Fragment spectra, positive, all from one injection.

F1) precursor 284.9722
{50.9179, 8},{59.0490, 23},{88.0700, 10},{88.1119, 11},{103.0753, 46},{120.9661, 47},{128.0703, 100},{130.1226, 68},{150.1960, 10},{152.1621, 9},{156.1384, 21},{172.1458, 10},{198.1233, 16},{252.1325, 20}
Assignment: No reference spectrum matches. No formula scored well. By mass alone: 59.0490 C3H7O+. The spectrum may be mixed. It comes off at 0.8 min. Energy setting: 30.

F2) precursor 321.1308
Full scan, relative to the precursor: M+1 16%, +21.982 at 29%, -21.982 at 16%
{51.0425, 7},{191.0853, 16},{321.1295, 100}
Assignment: Composition C12H26KO7+; not identified further. Another ion of the same compound would help confirm this. It comes off at 0.8 min. Energy setting: 30.

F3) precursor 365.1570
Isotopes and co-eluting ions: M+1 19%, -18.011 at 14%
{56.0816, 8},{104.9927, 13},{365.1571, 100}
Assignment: Best ion formula, uncertain: C14H30KO8+. Another ion of the same compound would help confirm this. It comes off at 0.8 min. Energy setting: 30.

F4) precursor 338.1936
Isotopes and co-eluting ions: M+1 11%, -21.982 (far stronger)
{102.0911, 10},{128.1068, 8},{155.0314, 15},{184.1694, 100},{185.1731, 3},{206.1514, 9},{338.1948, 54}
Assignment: Tentatively COC(=O)CCC(=O)OCCN1C(C)(C)CC(O)CC1(C)C or a related isomer (C16H29NO5, [M+Na]+). Another ion of the same compound would help confirm this. It comes off at 0.8 min. Energy setting: 30.
Peak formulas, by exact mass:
- 102.0911: C5H12NO+
- 128.1068: C7H14NO+
- 155.0314: C5H8NaO4+
- 184.1694: C11H22NO+
- 206.1514: C11H21NNaO+
- 338.1948: C16H29NNaO5+ precursor

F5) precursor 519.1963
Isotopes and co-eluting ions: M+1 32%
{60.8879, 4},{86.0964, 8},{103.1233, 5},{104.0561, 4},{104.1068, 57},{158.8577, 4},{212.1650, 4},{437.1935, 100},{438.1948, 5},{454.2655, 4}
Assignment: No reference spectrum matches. No formula scored well. By mass alone: 104.1068 C5H14NO+, 86.0964 C5H12N+. It comes off at 0.8 min. Energy setting: 30.

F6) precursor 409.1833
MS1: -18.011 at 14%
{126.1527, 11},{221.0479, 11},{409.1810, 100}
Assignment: Best ion formula, uncertain: C16H34KO9+. Another ion of the same compound would help confirm this. It comes off at 0.8 min. Energy setting: 30.

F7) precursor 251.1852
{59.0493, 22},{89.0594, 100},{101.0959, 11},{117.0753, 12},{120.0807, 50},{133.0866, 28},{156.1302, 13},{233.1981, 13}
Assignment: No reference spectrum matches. No formula scored well. By mass alone: 120.0807 C8H10N+, 101.0959 C6H13O+, 89.0594 C4H9O2+, 59.0493 C3H7O+. The spectrum may be mixed. It comes off at 0.8 min. Energy setting: 30.

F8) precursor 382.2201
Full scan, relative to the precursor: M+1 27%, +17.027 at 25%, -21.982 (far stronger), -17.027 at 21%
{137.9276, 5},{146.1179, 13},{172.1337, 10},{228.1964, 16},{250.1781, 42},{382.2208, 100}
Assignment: Best ion formula, uncertain: C18H33NNaO6+. Another ion of the same compound would help confirm this. It comes off at 0.8 min. Energy setting: 30.
Peak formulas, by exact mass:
- 146.1179: C7H16NO2+
- 172.1337: C9H18NO2+
- 250.1781: C13H25NNaO2+
- 382.2208: C18H33NNaO6+ precursor

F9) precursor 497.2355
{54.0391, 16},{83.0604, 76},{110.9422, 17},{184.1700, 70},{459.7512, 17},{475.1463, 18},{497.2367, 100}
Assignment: Best ion formula, uncertain: C20H42KO11+. Another ion of the same compound would help confirm this. Some main peaks are unassigned, so the spectrum may be mixed. It comes off at 0.8 min. Energy setting: 30.

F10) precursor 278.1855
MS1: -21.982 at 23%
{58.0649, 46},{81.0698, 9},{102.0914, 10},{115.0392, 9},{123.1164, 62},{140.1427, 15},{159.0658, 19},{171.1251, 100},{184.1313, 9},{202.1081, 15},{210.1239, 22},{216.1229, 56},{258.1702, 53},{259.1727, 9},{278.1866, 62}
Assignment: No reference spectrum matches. No formula scored well. By mass alone: 140.1427 C9H18N+, 123.1164 C9H15+, 102.0914 C5H12NO+, 81.0698 C6H9+, 58.0649 C3H8N+. It comes off at 0.8 min. Energy setting: 30.

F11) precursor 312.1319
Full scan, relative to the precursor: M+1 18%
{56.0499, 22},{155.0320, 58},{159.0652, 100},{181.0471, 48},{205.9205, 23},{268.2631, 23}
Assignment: Best ion formula, uncertain: C12H23KN3O4+. Another ion of the same compound would help confirm this. It comes off at 0.8 min. Energy setting: 30.

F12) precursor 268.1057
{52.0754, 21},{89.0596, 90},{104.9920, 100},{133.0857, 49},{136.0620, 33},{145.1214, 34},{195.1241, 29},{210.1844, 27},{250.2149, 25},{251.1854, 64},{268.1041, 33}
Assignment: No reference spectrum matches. No formula scored well. By mass alone: 133.0857 C6H13O3+, 89.0596 C4H9O2+. It comes off at 0.8 min. Energy setting: 30.

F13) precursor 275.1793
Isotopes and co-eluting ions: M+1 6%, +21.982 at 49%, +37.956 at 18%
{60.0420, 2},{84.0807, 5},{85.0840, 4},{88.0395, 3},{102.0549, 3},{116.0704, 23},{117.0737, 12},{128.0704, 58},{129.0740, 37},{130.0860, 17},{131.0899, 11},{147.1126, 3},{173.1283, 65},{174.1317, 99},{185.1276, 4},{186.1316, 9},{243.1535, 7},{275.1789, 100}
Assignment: Best ion formula, uncertain: C12H24N3O4+. The selected precursor is its M+1 isotope peak. It comes off at 0.8 min. Energy setting: 30.

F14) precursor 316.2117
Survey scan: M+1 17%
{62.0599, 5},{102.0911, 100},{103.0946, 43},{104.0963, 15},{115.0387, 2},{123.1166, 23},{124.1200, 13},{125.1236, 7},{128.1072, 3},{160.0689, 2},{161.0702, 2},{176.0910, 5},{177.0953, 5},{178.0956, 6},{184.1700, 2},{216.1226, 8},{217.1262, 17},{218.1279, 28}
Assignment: Best ion formula, uncertain: C16H30NO5+. It comes off at 0.8 min. Energy setting: 30.
Peak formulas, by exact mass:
- 62.0599: C2H8NO+
- 102.0911: C5H12NO+
- 123.1166: C9H15+
- 176.0910: C7H14NO4+
- 216.1226: C10H18NO4+
Candidates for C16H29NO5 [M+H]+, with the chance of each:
- COC(=O)CCC(=O)OCCN1C(C)(C)CC(O)CC1(C)C 0.38
- something else 0.62

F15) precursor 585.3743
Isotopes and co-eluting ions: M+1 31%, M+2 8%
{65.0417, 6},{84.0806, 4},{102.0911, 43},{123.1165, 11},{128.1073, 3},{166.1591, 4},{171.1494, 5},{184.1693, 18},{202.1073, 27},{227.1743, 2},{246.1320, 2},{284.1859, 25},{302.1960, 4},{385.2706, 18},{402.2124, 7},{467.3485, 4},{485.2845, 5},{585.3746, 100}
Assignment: Best ion formula, uncertain: C30H53N2O9+. It comes off at 0.8 min. Energy setting: 30.
Peak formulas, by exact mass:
- 84.0806: C5H10N+
- 102.0911: C5H12NO+
- 123.1165: C9H15+
- 128.1073: C7H14NO+
- 166.1591: C11H20N+
- 171.1494: C9H19N2O+
- 184.1693: C11H22NO+
- 202.1073: C9H16NO4+
- 227.1743: C12H23N2O2+
- 284.1859: C15H26NO4+
- 302.1960: C15H28NO5+
- 402.2124: C19H32NO8+
- 485.2845: C24H41N2O8+
- 585.3746: C30H53N2O9+ precursor
Candidates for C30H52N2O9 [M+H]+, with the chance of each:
- CC1(C)CC(OC(=O)CCC(=O)OC2CC(C)(C)N(CCOC(=O)CCC(=O)O)C(C)(C)C2)CC(C)(C)N1CCO (in silico) 0.10
- something else 0.90

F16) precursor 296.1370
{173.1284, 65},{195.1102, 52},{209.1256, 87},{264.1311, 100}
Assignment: Best ion formula, uncertain: C12H23KN3O3+. Another ion of the same compound would help confirm this. The spectrum may be mixed. It comes off at 0.8 min. Energy setting: 30.

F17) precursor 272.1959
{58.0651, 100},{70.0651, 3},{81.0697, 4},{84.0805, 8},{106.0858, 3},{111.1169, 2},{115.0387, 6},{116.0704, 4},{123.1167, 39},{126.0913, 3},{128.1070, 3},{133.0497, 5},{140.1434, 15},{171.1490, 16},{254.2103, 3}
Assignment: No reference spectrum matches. No formula scored well. By mass alone: 171.1490 C9H19N2O+, 140.1434 C9H18N+, 123.1167 C9H15+, 115.0387 C5H7O3+, 84.0805 C5H10N+, 58.0651 C3H8N+. The spectrum may be mixed. It comes off at 0.8 min. Energy setting: 30.

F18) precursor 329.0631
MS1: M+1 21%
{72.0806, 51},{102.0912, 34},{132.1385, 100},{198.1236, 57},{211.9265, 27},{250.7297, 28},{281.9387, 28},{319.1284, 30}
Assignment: Composition C12H18KO8+; not identified further. Another ion of the same compound would help confirm this. It comes off at 0.8 min. Energy setting: 30.

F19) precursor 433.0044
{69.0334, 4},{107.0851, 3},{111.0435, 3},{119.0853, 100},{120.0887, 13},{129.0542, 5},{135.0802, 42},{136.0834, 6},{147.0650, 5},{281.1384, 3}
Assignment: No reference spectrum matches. Formula candidates: C10H15N2O13P2+ (score 0.84, explains 86%); C12H15KN2O11P+ (score 0.13, explains 86%). The first would be C10H14N2O13P2 as [M+H]+. Under C10H15N2O13P2+: fragment formulas: 147.0650 C6H11O4+, 135.0802 C9H11O+, 129.0542 C6H9O3+, 119.0853 C9H11+, 69.0334 C4H5O+. It comes off at 0.8 min. Energy setting: 30.

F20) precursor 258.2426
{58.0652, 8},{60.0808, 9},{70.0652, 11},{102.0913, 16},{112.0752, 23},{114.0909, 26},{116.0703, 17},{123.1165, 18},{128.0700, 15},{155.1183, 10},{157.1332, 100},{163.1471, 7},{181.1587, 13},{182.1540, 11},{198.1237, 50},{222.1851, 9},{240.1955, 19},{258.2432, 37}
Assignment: Best ion formula, uncertain: C15H32NO2+. This scan alone may not settle the call. The spectrum may be mixed. It comes off at 0.8 min. Energy setting: 30.

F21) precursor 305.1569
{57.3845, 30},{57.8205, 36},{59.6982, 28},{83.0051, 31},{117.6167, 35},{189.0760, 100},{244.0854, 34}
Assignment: Best ion formula, uncertain: C12H26NaO7+. Another ion of the same compound would help confirm this. Some main peaks are unassigned, so the spectrum may be mixed. The spectrum may be mixed. It comes off at 0.8 min. Energy setting: 30.

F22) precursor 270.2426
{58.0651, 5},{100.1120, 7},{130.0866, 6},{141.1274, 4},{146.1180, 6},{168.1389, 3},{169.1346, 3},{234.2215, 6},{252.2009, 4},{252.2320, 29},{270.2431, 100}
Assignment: Likely formula C16H31NO2 ([M+H]+, ion C16H32NO2+). The spectrum may be mixed. It comes off at 0.8 min. Energy setting: 30.
Peak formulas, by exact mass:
- 58.0651: C3H8N+
- 100.1120: C6H14N+
- 130.0866: C6H12NO2+
- 141.1274: C9H17O+
- 146.1180: C7H16NO2+
- 168.1389: C10H18NO+
- 234.2215: C16H28N+ (2 H2O lost)
- 252.2320: C16H30NO+ (H2O lost)
- 270.2431: C16H32NO2+ precursor

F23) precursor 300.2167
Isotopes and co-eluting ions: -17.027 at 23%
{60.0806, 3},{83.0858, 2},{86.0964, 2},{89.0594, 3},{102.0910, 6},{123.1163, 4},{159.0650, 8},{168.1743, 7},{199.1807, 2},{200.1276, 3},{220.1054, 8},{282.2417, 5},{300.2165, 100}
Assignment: Best ion formula, uncertain: C16H30NO4+. It comes off at 0.8 min. Energy setting: 30.
Peak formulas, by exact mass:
- 60.0806: C3H10N+
- 83.0858: C6H11+
- 86.0964: C5H12N+
- 102.0910: C5H12NO+
- 123.1163: C9H15+
- 159.0650: C7H11O4+
- 168.1743: C11H22N+
- 200.1276: C10H18NO3+
- 300.2165: C16H30NO4+ precursor

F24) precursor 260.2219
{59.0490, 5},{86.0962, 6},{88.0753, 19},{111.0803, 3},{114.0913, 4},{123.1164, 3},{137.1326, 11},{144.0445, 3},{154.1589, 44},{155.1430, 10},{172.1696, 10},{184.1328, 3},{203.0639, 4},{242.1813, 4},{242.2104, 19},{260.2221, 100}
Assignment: Likely formula C14H29NO3 ([M+H]+, ion C14H30NO3+). The spectrum may be mixed. It comes off at 0.8 min. Energy setting: 30.
Peak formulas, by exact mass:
- 59.0490: C3H7O+
- 86.0962: C5H12N+
- 88.0753: C4H10NO+
- 111.0803: C7H11O+
- 114.0913: C6H12NO+
- 123.1164: C9H15+
- 137.1326: C10H17+
- 154.1589: C10H20N+
- 155.1430: C10H19O+
- 172.1696: C10H22NO+ (C4H8O2 lost)
- 242.2104: C14H28NO2+ (H2O lost)
- 260.2221: C14H30NO3+ precursor

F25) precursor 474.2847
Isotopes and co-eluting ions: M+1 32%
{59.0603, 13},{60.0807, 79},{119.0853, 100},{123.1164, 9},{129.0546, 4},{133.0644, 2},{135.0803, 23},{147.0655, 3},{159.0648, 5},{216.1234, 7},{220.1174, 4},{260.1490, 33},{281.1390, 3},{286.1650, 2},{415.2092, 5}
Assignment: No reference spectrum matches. No formula scored well. By mass alone: 159.0648 C7H11O4+, 135.0803 C9H11O+, 123.1164 C9H15+, 119.0853 C9H11+, 60.0807 C3H10N+, 59.0603 C2H7N2+. It comes off at 0.8 min. Energy setting: 30.

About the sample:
Organism or sample type: Caenorhabditis elegans
MS platform: Thermo Orbitrap ID-X Tribrid
Sample: time: day 1 adult; material: whole worms (day 1 adults); medium: NGM plates with OP50, 51 mM NaCl; genotype: osm-8(dr170) ptr-23(dr180) double mutant; method: positive mode lipidomics, C18; sample source: C.Elegans tissue
Project: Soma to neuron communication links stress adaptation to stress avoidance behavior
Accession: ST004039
